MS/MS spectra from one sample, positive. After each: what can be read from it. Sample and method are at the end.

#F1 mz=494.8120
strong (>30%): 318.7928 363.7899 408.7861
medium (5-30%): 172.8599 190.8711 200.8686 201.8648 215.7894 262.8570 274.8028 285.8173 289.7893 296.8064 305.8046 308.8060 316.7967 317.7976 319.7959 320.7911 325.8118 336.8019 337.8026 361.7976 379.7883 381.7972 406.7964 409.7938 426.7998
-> Reads as inorganic or metal-containing ion. Confidence 0.80. RT = 10.6 min

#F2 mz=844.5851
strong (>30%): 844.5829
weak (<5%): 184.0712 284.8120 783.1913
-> Tentative composition C49H83NO8P+. RT = 10.1 min

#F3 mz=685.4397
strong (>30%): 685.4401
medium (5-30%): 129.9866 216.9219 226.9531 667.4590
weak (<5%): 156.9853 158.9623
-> Tentative composition C42H63NaO4P+. Another ion of the same compound would help confirm this. RT = 11.5 min

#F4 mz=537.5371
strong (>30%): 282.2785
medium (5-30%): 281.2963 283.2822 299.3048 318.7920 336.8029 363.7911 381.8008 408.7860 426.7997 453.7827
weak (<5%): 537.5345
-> Peaks explained: 299.3048 C18H39N2O+, 282.2785 C18H36NO+, 281.2963 C18H37N2+. [M+H]+ of C34H68N2O2; a weak lead is N-[2-(hexadecanoylamino)ethyl]hexadecanamide, CCCCCCCCCCCCCCCC(=O)NCCNC(=O)CCCCCCCCCCCCCCC or something close to it. Likely class: Fatty Acyls. Confidence 0.66. RT = 11.4 min.
Structure candidates for C34H68N2O2 [M+H]+, most likely first: N-[2-(hexadecanoylamino)ethyl]hexadecanamide, CCCCCCCCCCCCCCCC(=O)NCCNC(=O)CCCCCCCCCCCCCCC, p=66%; not listed, p=34%

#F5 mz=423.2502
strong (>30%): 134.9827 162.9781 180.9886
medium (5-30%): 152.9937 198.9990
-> Peaks explained: 180.9886 C4H6O6P+, 162.9781 C4H4O5P+. [M+H]+ of C20H39O7P; best candidate, uncertain: dibutyl 2-dibutoxyphosphorylbutanedioate, CCCCOC(=O)CC(C(=O)OCCCC)P(=O)(OCCCC)OCCCC. Confidence 0.64. RT = 7.5 min.
Structure candidates for C20H39O7P [M+H]+, most likely first: dibutyl 2-dibutoxyphosphorylbutanedioate, CCCCOC(=O)CC(C(=O)OCCCC)P(=O)(OCCCC)OCCCC, p=64%; not listed, p=36%

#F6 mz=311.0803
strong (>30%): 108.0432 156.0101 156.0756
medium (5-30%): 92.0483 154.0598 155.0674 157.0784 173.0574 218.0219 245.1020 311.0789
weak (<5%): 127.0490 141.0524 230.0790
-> Assigned ions: 245.1020 C12H13N4O2+, 173.0574 C6H9N2O4+, 156.0756 C6H10N3O2+, 154.0598 C6H8N3O2+, 127.0490 C5H7N2O2+, 92.0483 C6H6N+. Likely Sulfadimethoxine, COc1cc(NS(=O)(=O)c2ccc(N)cc2)nc(OC)n1 (C12H14N4O4S, [M+H]+). Confidence 0.79. RT = 3.9 min.
Structure candidates for C12H14N4O4S [M+H]+, most likely first: Sulfadimethoxine, COc1cc(NS(=O)(=O)c2ccc(N)cc2)nc(OC)n1, p=79%; sulphamoprine, COc1cc(OC)nc(NS(=O)(=O)c2ccc(N)cc2)n1, p=9%; Sulfadoxine, COc1ncnc(NS(=O)(=O)c2ccc(N)cc2)c1OC, p=5%; not listed, p=7%

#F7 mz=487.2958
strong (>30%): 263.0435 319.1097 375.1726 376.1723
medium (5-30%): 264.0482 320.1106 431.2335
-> Peaks explained: 375.1726 C21H28O4P+, 319.1097 C17H20O4P+. [M+H]+ of C29H43O4P; best candidate, uncertain: CC(C)(C)c1cc2c(c(C(C)(C)C)c1)OP(=O)(O)Oc1c(cc(C(C)(C)C)cc1C(C)(C)C)C2. Confidence 0.53. RT = 7.9 min.
Structure candidates for C29H43O4P [M+H]+, most likely first: CC(C)(C)c1cc2c(c(C(C)(C)C)c1)OP(=O)(O)Oc1c(cc(C(C)(C)C)cc1C(C)(C)C)C2, p=53%; CC(C)(C)c1ccc2c(C(C)(C)C)c1Cc1c(C(C)(C)C)ccc(c1C(C)(C)C)OP(=O)(O)O2, p=4%; COP1(=O)Oc2c(cc(C(C)(C)C)cc2C(C)(C)C)-c2cc(C(C)(C)C)cc(C(C)(C)C)c2O1, p=4%; CC(C)(C)c1cc2c(c(C(C)(C)C)c1)Cc1c(cc(C(C)(C)C)cc1C(C)(C)C)OP(=O)(O)O2, p=4%; not listed, p=35%

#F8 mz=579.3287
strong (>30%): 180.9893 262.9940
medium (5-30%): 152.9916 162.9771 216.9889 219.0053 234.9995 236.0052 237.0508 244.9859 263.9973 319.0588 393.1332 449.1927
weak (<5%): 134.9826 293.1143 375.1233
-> Fragments: 262.9940 C8H8O8P+, 180.9893 C4H6O6P+. C28H52O10P+; most likely C28H51O10P as [M+H]+. No structure assigned. Confidence 0.85. RT = 8.3 min.
Structure candidates for C28H51O10P [M+H]+, most likely first: CCCCOC(=O)CC(C(=O)OCCCC)P(=O)(OCCCC)C(CC(=O)OCCCC)C(=O)OCCCC (in silico), p=18%; not listed, p=82%

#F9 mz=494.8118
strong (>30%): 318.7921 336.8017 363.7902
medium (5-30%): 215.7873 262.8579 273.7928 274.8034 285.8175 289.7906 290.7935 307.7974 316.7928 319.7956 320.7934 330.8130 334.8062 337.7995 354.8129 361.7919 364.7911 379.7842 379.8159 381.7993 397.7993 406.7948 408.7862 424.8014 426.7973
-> Reads as inorganic or metal-containing ion. Confidence 0.80. RT = 11.2 min

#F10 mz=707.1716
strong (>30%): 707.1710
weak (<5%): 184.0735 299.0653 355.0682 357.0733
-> Reads as siloxane background ion. This scan alone may not settle the call. Confidence 0.93. RT = 9.6 min

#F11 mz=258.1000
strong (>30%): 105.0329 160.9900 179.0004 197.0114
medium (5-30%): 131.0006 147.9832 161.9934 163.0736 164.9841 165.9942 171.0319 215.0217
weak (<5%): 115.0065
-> Reads as metal adduct ion. Confidence 0.55. RT = 4.7 min

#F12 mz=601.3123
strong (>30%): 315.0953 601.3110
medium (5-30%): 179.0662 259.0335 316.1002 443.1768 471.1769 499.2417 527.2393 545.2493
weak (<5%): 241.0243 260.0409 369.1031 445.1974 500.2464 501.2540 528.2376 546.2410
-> Assigned ions: 545.2493 C24H43NaO10P+, 527.2393 C24H41NaO9P+, 179.0662 C8H12NaO3+. C28H51NaO10P+; most likely C28H51O10P as [M+Na]+. No structure assigned. Confidence 0.84. RT = 8.3 min

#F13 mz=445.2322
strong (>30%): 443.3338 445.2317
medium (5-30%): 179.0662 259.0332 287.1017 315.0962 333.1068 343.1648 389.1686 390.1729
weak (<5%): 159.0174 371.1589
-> Main product ions: 389.1686 C16H31NaO7P+, 315.0962 C12H21NaO6P+, 259.0332 C8H13NaO6P+, 179.0662 C8H12NaO3+. Tentative composition C20H39NaO7P+. Confidence 0.90. RT = 7.5 min

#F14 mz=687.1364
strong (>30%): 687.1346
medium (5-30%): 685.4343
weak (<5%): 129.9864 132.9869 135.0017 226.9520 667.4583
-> Reads as inorganic or metal-containing ion. This scan alone may not settle the call. Confidence 0.72. RT = 11.7 min

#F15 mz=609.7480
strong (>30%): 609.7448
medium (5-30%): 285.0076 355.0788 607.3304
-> Reads as siloxane background ion. Confidence 0.95. RT = 10.5 min

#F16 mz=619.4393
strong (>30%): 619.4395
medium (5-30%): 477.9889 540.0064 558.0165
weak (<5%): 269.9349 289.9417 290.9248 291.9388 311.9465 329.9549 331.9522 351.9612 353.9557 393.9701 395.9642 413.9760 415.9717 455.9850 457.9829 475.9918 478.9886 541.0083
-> Tentative composition C31H64NaO10+. Another ion of the same compound would help confirm this. RT = 7.3 min

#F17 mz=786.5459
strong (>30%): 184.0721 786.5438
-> Tentative composition C44H78NNaO7P+. Another ion of the same compound would help confirm this. Confidence 0.66. RT = 9.6 min

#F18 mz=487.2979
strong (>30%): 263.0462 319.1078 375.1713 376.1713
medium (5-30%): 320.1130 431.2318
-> Peaks explained: 431.2318 C25H36O4P+, 375.1713 C21H28O4P+, 319.1078 C17H20O4P+, 263.0462 C13H12O4P+. [M+H]+ of C29H43O4P; best candidate, uncertain: CC(C)(C)c1cc2c(c(C(C)(C)C)c1)OP(=O)(O)Oc1c(cc(C(C)(C)C)cc1C(C)(C)C)C2. Confidence 0.53. RT = 7.9 min.
Structure candidates for C29H43O4P [M+H]+, most likely first: CC(C)(C)c1cc2c(c(C(C)(C)C)c1)OP(=O)(O)Oc1c(cc(C(C)(C)C)cc1C(C)(C)C)C2, p=53%; CC(C)(C)c1ccc2c(C(C)(C)C)c1Cc1c(C(C)(C)C)ccc(c1C(C)(C)C)OP(=O)(O)O2, p=4%; COP1(=O)Oc2c(cc(C(C)(C)C)cc2C(C)(C)C)-c2cc(C(C)(C)C)cc(C(C)(C)C)c2O1, p=4%; CC(C)(C)c1cc2c(c(C(C)(C)C)c1)Cc1c(cc(C(C)(C)C)cc1C(C)(C)C)OP(=O)(O)O2, p=4%; not listed, p=35%

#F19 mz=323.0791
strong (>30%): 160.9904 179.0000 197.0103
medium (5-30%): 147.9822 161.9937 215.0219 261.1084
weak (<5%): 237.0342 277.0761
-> Reads as metal adduct ion. Confidence 0.71. RT = 4.7 min

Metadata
Source: Homo sapiens
MS platform: maXis
Material: vaginal swab
Method: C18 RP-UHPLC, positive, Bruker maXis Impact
Clinical group: pregnant
Treatment: before probiotic supplement
Title: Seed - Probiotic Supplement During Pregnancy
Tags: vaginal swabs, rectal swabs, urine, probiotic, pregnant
